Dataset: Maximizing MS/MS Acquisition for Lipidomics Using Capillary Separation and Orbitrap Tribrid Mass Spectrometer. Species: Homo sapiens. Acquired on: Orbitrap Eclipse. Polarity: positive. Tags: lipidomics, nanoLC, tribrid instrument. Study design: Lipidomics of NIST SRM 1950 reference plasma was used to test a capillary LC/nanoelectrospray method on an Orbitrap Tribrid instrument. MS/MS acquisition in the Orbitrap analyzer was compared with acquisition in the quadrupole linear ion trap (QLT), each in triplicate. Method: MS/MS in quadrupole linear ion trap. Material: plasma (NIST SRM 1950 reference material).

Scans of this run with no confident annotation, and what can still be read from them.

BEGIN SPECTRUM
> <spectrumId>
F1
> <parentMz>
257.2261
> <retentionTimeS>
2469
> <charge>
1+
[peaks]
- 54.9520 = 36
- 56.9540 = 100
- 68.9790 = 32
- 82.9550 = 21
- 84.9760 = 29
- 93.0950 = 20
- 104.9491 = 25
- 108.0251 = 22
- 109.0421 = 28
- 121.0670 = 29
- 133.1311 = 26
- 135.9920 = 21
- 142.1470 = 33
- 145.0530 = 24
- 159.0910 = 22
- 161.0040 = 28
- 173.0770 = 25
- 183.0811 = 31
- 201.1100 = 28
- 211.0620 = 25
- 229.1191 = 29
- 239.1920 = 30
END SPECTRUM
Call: Formula: undetermined. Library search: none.

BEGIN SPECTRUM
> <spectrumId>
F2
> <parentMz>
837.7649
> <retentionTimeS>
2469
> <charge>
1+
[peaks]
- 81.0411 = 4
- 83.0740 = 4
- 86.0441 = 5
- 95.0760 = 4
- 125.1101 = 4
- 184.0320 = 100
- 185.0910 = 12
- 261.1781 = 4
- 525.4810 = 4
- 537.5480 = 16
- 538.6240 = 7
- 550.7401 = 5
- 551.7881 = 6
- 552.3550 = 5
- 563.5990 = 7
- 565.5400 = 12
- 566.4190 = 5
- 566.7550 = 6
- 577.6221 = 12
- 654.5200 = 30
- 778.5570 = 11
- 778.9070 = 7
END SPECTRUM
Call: Best ion formula, uncertain: C51H101N2O6+. Another ion of the same compound would help confirm this.

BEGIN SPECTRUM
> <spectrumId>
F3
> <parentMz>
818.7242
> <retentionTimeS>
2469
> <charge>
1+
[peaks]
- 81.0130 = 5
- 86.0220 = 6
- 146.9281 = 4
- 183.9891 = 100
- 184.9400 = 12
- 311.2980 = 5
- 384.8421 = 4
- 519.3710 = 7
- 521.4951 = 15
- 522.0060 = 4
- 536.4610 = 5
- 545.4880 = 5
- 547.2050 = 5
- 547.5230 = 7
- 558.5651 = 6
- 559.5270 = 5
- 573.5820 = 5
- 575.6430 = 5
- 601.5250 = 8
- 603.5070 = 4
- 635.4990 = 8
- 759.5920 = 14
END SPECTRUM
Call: Best ion formula, uncertain: C51H96NO6+.

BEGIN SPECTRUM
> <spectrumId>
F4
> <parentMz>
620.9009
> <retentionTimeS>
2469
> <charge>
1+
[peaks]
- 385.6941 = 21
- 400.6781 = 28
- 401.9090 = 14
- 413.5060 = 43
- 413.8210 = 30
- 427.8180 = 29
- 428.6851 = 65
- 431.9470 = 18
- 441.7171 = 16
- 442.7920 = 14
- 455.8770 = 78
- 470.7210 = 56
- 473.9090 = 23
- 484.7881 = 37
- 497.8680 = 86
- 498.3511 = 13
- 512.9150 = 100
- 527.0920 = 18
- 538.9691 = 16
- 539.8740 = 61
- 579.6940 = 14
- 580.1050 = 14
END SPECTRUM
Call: Reads as inorganic or metal-containing ion. Confidence 0.65.

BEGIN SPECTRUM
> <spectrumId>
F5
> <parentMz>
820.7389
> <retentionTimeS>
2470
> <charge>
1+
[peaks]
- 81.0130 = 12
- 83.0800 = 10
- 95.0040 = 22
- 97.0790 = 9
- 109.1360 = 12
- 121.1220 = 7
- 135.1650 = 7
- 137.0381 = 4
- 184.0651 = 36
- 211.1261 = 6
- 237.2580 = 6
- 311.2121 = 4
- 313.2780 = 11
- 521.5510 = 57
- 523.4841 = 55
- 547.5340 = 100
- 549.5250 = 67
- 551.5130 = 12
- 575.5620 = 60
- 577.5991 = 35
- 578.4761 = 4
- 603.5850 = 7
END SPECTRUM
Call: Best ion formula, uncertain: C51H98NO6+.

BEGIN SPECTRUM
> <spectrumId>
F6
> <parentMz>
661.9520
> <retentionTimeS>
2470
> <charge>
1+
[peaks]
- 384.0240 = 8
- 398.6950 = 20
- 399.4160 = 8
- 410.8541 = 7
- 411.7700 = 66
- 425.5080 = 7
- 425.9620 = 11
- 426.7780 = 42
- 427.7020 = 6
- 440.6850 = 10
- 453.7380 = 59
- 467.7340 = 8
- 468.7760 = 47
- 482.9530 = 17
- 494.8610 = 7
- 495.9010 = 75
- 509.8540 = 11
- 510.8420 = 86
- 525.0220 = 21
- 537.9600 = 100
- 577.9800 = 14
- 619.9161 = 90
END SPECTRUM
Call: Reads as inorganic or metal-containing ion. Confidence 0.65.

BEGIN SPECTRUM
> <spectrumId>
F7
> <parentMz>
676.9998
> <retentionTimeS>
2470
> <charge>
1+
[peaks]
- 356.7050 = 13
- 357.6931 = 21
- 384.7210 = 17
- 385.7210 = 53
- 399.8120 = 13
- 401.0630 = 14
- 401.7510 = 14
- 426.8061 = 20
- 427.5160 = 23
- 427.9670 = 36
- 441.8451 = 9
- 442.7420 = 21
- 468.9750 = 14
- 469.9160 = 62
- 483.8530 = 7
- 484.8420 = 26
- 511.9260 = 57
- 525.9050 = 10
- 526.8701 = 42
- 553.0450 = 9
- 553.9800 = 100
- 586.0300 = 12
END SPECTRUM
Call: Reads as inorganic or metal-containing ion. Confidence 0.65.

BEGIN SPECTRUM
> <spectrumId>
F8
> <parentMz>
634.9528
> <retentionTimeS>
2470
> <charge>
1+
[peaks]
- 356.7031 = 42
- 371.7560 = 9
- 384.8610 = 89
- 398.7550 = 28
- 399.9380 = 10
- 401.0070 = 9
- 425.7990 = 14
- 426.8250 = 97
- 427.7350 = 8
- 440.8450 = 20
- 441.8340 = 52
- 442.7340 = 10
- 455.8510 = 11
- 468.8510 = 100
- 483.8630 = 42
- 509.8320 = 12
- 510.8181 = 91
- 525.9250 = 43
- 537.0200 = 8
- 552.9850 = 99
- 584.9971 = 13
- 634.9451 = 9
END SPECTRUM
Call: Reads as inorganic or metal-containing ion. Confidence 0.65.

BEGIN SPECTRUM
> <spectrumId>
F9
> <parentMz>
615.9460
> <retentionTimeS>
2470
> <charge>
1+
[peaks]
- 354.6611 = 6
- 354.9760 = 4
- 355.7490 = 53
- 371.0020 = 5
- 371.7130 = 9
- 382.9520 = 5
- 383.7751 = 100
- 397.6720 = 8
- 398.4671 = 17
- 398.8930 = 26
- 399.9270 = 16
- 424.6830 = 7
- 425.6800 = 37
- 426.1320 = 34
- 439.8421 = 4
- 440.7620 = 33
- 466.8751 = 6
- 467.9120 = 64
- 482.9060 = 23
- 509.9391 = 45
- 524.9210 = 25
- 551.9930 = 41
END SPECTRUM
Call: Reads as inorganic or metal-containing ion. Confidence 0.65.

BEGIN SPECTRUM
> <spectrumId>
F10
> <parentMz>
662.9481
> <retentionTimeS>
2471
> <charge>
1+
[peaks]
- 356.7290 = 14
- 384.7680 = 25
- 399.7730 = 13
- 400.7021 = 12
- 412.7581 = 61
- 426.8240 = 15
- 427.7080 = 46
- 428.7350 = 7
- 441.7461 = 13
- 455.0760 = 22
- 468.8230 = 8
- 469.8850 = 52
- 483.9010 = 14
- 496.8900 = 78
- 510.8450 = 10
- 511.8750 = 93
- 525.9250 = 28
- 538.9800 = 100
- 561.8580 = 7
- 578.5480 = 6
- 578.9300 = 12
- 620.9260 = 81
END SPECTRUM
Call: Reads as inorganic or metal-containing ion. Confidence 0.65.

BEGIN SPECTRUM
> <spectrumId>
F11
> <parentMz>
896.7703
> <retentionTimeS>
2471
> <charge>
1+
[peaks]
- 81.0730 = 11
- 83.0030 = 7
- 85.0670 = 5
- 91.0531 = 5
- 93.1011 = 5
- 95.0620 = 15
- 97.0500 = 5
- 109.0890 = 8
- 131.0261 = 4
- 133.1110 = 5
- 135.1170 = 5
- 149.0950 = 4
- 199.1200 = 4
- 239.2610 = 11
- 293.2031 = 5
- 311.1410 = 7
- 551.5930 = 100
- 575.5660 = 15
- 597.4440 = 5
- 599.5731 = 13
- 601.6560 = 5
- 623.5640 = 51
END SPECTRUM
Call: Best ion formula, uncertain: C57H102NO6+.

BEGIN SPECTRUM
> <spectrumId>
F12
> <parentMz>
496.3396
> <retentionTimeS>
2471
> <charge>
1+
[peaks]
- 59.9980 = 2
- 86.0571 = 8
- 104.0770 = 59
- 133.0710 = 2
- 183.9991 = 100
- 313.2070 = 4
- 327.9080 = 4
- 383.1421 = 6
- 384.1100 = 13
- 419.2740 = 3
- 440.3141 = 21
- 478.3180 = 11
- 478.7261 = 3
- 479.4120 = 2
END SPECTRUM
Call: Best ion formula, uncertain: C24H51NO7P+.

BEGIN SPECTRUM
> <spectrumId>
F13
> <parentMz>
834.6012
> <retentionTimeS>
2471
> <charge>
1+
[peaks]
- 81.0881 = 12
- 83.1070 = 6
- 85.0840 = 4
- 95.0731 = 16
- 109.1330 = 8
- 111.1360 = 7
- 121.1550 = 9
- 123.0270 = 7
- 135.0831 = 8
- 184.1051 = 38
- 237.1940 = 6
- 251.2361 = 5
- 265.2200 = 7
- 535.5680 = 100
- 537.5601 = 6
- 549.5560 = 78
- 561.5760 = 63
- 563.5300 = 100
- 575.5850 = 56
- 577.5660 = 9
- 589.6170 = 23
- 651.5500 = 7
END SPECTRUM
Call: Tentatively the lipid PC 40:6 (C48H84NO8P, [M+H]+).

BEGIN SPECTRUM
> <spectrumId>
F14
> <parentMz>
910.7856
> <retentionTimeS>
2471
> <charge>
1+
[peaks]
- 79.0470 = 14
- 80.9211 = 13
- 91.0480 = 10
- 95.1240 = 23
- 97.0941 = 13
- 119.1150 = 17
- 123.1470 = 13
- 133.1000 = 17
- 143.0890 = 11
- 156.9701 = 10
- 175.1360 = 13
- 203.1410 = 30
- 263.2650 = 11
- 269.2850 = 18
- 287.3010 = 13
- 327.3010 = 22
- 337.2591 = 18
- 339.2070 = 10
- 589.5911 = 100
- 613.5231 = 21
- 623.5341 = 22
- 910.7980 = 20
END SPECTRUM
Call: Best ion formula, uncertain: C58H104NO6+.

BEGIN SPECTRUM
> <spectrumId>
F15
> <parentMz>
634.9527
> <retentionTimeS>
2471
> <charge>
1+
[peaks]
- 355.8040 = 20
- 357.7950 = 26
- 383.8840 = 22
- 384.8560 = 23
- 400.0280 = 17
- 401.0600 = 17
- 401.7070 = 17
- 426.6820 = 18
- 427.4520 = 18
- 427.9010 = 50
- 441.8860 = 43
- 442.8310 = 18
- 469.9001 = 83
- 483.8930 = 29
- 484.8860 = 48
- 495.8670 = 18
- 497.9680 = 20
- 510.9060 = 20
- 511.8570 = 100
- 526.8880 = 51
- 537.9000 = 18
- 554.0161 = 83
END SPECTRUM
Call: Reads as inorganic or metal-containing ion. Confidence 0.65.
